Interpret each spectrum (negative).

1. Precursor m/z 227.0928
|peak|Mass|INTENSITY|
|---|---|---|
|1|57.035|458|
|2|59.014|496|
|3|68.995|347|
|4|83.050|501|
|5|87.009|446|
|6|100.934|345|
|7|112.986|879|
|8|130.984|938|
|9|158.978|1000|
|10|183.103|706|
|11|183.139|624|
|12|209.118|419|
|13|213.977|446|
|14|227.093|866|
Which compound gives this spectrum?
Neutral losses: CO2 to 183.103. Ion formula probably C11H15O5-. The spectrum may be mixed. RT 3.8 min. CE 28.

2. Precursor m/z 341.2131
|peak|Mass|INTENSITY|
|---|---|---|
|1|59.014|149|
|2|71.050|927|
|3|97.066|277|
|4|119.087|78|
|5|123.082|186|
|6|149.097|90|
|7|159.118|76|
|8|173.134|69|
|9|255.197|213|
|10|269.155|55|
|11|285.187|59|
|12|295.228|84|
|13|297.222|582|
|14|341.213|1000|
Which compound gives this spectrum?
Fragments: 297.222 C21H29O-, 97.066 C6H9O-, 71.050 C4H7O-. Likely formula C22H30O3 ([M-H]-, ion C22H29O3-). Estimated probability 0.98. RT 3.8 min. CE 28.

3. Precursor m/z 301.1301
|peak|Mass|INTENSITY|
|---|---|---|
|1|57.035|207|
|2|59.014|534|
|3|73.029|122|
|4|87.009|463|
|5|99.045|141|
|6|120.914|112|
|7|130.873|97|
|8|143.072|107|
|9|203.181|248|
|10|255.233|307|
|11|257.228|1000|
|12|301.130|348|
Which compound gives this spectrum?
Ion formula probably C14H21O7-. This spectrum alone may not be enough to confirm it. The spectrum may be mixed. RT 3.9 min. CE 28.

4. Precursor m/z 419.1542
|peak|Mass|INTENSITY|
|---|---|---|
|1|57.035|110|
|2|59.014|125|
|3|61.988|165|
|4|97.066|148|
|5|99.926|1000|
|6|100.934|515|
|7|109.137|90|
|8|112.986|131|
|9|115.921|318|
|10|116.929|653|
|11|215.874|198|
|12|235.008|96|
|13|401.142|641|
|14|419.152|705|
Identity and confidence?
Neutral losses: H2O to 401.142. Small ions: 97.066 C6H9O-, 59.014 C2H3O2-, 57.035 C3H5O-. No confident formula. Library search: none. RT 3.9 min. CE 28.

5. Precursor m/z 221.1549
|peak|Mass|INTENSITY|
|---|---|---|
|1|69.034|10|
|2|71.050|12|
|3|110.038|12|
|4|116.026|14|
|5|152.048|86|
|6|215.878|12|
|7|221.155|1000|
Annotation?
Ion formula probably C14H21O2-. A better scan would help confirm this. RT 3.9 min. CE 28.

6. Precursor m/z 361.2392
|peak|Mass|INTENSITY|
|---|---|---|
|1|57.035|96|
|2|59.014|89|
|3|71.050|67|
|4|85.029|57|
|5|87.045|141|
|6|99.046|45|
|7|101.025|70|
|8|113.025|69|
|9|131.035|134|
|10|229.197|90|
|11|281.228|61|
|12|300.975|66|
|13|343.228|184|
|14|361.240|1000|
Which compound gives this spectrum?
Neutral losses: H2O to 343.228, C5H8O4 to 229.197. Fragment formulas: 343.228 C22H31O3-, 229.197 C17H25-, 131.035 C5H7O4-, 87.045 C4H7O2-, 59.014 C2H3O2-, 57.035 C3H5O-. Tentatively the lipid FA 22:5;O2 (C22H34O4, [M-H]-). Estimated probability 0.50. RT 3.9 min. CE 28.

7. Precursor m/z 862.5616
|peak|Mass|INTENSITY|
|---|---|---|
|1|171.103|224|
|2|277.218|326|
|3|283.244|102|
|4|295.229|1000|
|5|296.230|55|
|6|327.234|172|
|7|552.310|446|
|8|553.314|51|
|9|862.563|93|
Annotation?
Peaks explained: 552.310 C29H47NO7P-, 295.229 C18H31O3-, 277.218 C18H29O2-, 171.103 C9H15O3-. Likely the lipid PC 40:7;O2 (C48H82NO10P, [M-H]-). Estimated probability 0.89. RT 3.9 min. CE 28.

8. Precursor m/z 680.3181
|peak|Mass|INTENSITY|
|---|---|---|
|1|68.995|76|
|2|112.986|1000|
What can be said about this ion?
Ion formula probably C32H52NNaO11P-. Another ion of the same compound would help confirm this. Estimated probability 0.65. RT 3.9 min. CE 28.

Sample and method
Species: Mus musculus
Acquired on: Thermo Q Exactive HF hybrid Orbitrap
This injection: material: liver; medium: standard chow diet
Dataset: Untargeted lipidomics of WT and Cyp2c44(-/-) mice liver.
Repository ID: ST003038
